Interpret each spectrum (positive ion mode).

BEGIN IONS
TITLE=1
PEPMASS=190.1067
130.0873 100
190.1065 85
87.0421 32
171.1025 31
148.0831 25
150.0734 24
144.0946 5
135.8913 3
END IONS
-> Ion formula probably C8H16NO4+. tR 8.3 min.

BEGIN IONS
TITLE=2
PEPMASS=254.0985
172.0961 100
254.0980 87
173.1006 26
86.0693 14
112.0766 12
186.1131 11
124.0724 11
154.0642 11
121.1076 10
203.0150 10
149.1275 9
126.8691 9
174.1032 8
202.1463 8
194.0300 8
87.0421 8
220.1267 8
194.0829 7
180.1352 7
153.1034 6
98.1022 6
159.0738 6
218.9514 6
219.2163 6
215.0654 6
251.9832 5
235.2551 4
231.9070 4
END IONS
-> C10H17NNaO5+; most likely C10H17NO5 as [M+Na]+. No structure assigned. This scan alone may not settle the call. Confidence 0.84. tR 8.1 min.
Ranked candidates for C10H17NO5 [M+Na]+: 2-[acetyl(2-acetyloxyethyl)amino]ethyl acetate, CC(=O)OCCN(CCOC(C)=O)C(C)=O, p=34% | (2-acetamido-3-acetyloxybutyl) acetate, CC(=O)NC(COC(C)=O)C(C)OC(C)=O, p=3% | none of these, p=63%
Annotated peaks: 112.0766 C6H10NO+ | 124.0724 C5H11NNaO+ | 172.0961 C8H14NO3+ | 186.1131 C9H16NO3+ | 254.0980 C10H17NNaO5+ precursor

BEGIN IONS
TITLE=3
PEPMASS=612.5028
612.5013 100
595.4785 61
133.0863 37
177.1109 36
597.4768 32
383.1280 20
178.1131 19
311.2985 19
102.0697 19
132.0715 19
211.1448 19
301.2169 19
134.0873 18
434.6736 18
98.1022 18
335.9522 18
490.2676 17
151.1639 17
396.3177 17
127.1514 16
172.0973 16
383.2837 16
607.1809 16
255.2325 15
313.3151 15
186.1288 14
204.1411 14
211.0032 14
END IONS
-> Ion formula probably C32H70NO9+. tR 8.2 min.

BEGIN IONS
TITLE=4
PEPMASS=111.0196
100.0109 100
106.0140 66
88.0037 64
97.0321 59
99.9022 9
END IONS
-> Ion formula probably C2H8O3P+. This scan alone may not settle the call. Much of the strong signal is not assigned to this ion. tR 8.2 min.

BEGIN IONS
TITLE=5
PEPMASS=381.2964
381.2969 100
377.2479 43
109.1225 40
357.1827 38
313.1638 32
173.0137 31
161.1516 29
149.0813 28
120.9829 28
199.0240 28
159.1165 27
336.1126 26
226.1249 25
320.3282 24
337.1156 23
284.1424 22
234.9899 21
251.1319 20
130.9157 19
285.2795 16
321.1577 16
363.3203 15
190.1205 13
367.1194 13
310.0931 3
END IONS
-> Ion formula probably C21H42NaO4+. This ion alone may not settle the call. Much of the strong signal is not assigned to this ion. tR 8.1 min.

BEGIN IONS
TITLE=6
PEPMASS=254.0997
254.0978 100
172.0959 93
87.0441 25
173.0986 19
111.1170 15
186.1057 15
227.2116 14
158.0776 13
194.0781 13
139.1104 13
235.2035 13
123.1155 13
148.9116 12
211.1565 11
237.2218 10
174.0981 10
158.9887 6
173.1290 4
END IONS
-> C10H17NNaO5+; most likely C10H17NO5 as [M+Na]+. No structure assigned. Class: Carboxylic acids and derivatives. This scan alone may not settle the call. Confidence 0.85. tR 8.1 min.
Ranked candidates for C10H17NO5 [M+Na]+: 2-[acetyl(2-acetyloxyethyl)amino]ethyl acetate, CC(=O)OCCN(CCOC(C)=O)C(C)=O, p=34% | (2-acetamido-3-acetyloxybutyl) acetate, CC(=O)NC(COC(C)=O)C(C)OC(C)=O, p=3% | none of these, p=63%
Annotated peaks: 87.0441 C4H7O2+ | 111.1170 C8H15+ | 158.0776 C5H13NNaO3+ | 172.0959 C8H14NO3+ | 194.0781 C8H13NNaO3+ | 254.0978 C10H17NNaO5+ precursor

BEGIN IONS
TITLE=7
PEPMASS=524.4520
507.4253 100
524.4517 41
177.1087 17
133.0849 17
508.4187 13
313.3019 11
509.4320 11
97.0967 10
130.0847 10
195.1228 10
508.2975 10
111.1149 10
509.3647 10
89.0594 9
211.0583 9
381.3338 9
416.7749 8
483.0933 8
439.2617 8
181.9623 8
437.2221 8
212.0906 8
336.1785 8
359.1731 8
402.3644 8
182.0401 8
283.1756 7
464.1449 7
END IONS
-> Ion formula probably C28H62NO7+. Confidence 0.57. tR 8.3 min.
Ranked candidates for C28H58O7 [M+NH4]+: CCCCCCCCCCCCCCCCOCCOCCOCCOCCOCCOCCO, p=40% | none of these, p=60%
Annotated peaks: 195.1228 C8H19O5+ | 283.1756 C12H27O7+ | 507.4253 C28H59O7+ | 508.4187 C27H58NO7+ | 524.4517 C28H62NO7+ precursor

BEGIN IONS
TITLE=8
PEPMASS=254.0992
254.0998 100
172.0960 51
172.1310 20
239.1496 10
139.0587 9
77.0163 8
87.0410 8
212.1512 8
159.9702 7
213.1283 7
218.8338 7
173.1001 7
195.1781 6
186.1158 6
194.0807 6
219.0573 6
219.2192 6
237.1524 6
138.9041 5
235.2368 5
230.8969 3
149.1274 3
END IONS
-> Ion formula C10H17NNaO5+; adduct and structure open. This scan alone may not settle the call. tR 8.1 min.

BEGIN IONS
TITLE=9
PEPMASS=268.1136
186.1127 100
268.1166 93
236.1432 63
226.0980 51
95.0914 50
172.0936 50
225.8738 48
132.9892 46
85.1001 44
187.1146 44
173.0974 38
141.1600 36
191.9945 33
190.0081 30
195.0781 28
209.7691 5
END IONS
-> Ion formula probably C11H19NNaO5+. This scan alone may not settle the call. tR 8.1 min.

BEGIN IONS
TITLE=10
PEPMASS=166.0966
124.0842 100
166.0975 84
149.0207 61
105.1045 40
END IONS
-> Ion formula probably C8H12N3O+. This scan alone may not settle the call. tR 8.2 min.

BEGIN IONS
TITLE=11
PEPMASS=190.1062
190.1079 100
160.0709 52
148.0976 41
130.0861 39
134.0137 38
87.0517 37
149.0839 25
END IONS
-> Ion formula probably C8H16NO4+. This scan alone may not settle the call. tR 8.2 min.

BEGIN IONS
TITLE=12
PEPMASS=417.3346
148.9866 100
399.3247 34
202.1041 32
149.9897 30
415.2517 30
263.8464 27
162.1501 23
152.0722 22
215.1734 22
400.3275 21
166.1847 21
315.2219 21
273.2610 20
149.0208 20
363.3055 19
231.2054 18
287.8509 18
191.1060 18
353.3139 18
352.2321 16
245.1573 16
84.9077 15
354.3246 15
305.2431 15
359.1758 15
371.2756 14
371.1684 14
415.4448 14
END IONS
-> Ion formula C27H45O3+; adduct and structure open. This scan alone may not settle the call. Much of the strong signal is not assigned to this ion. tR 8.3 min.

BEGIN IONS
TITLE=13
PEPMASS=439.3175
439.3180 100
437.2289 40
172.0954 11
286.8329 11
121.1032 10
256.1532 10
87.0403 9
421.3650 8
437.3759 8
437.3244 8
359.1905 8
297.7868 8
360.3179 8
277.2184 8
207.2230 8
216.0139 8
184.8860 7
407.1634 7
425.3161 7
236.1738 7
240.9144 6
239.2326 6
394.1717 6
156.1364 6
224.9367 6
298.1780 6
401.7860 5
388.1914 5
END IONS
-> Ion formula C27H44NaO3+; adduct and structure open. This ion alone may not settle the call. tR 8.2 min.

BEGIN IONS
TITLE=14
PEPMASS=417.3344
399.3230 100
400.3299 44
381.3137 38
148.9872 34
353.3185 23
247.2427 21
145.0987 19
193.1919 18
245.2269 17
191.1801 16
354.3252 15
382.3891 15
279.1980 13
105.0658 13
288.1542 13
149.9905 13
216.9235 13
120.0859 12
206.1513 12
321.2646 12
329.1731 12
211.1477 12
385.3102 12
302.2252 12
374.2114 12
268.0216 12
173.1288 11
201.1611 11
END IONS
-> Ion formula probably C27H45O3+. Much of the strong signal is not assigned to this ion. tR 8.2 min.

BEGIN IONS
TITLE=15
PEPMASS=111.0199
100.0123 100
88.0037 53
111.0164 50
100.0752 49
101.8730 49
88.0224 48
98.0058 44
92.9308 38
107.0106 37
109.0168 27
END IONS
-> Ion formula probably C2H8O3P+. This scan alone may not settle the call. tR 8.3 min.

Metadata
Organism: Homo sapiens
Instrument: maXis
Sample: material: skin swab, Foot; clinical group: healthy; method: C18 positive ESI, maXis Q-TOF; treatment: personal products before study; time: week 0
Project: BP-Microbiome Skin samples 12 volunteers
